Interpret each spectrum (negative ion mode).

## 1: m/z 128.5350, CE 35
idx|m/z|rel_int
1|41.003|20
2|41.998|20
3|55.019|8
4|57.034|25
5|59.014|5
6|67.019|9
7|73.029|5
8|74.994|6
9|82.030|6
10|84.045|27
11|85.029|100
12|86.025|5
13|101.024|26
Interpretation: Unassigned. tR 0.6 min.

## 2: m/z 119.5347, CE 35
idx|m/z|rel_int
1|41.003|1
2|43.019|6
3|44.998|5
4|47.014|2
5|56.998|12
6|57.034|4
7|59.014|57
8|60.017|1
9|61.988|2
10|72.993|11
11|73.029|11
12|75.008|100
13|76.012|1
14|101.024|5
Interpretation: Unassigned. tR 0.6 min.

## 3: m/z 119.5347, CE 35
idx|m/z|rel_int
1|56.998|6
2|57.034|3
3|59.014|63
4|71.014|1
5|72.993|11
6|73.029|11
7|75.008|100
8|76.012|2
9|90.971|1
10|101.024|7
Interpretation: No confident match or formula. tR 0.6 min.

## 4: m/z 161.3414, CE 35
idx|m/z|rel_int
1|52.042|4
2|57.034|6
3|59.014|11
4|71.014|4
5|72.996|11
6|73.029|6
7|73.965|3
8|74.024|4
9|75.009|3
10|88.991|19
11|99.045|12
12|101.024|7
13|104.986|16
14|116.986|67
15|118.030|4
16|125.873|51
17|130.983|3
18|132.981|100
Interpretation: Not annotated. tR 0.6 min.

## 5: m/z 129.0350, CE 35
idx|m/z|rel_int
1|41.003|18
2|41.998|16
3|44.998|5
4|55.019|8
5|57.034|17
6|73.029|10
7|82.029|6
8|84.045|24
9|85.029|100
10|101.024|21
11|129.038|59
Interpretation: No confident match or formula. tR 0.6 min.

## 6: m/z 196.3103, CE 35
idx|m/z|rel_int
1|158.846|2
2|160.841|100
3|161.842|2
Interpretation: Reads as inorganic or metal-containing ion. tR 0.6 min.

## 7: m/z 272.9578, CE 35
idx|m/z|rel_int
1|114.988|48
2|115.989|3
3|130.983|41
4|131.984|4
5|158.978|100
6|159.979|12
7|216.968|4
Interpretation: Reads as inorganic or metal-containing ion. tR 0.6 min.

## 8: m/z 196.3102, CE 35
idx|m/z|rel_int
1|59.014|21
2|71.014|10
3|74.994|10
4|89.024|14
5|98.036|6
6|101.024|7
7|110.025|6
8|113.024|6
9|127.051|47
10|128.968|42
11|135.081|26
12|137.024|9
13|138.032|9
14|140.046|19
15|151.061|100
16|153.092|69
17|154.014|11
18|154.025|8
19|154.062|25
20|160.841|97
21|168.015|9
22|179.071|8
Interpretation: Reads as inorganic or metal-containing ion. This scan alone may not settle the call. tR 0.6 min.

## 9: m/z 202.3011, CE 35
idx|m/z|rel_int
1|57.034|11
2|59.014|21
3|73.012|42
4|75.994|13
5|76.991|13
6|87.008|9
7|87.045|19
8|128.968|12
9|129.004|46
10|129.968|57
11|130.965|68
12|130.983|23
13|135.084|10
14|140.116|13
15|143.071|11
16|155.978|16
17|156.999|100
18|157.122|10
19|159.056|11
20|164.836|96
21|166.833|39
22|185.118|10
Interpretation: Unassigned. tR 0.6 min.

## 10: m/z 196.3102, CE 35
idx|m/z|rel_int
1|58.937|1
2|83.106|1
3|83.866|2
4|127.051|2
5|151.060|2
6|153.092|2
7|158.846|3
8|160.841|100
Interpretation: Reads as inorganic or metal-containing ion. This scan alone may not settle the call. tR 0.6 min.

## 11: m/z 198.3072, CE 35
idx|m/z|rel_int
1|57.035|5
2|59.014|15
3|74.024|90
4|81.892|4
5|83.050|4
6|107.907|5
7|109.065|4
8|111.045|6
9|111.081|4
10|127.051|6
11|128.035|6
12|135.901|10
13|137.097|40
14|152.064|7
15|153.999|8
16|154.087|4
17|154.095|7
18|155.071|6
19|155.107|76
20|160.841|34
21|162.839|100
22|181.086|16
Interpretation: Unassigned. tR 0.6 min.

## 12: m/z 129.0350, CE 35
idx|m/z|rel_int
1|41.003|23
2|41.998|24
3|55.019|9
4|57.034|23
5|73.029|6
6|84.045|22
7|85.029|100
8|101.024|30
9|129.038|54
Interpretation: Unknown. tR 0.6 min.

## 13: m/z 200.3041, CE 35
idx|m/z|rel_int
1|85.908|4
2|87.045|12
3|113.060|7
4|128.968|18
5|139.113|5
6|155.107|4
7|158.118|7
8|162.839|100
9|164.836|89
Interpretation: No annotation. tR 0.6 min.

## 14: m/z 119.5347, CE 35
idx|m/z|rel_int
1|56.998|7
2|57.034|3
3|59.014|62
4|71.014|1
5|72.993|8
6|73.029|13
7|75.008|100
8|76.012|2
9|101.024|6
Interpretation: No annotation. tR 0.6 min.

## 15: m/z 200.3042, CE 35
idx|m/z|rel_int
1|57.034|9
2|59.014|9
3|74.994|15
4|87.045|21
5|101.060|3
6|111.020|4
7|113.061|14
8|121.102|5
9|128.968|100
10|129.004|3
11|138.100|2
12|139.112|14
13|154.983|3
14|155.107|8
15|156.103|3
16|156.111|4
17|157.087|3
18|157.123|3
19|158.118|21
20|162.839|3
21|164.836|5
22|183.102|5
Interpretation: Unassigned. tR 0.6 min.

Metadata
Acquired on: Thermo Orbitrap Exploris 480
Run type: pooled QC
This injection: material: Urine; chromatography: Reversed phase; ACQUITY UPLC HSS C18 (100 x 2.1mm,1.8um); sample source: Solvent Mixture
Title: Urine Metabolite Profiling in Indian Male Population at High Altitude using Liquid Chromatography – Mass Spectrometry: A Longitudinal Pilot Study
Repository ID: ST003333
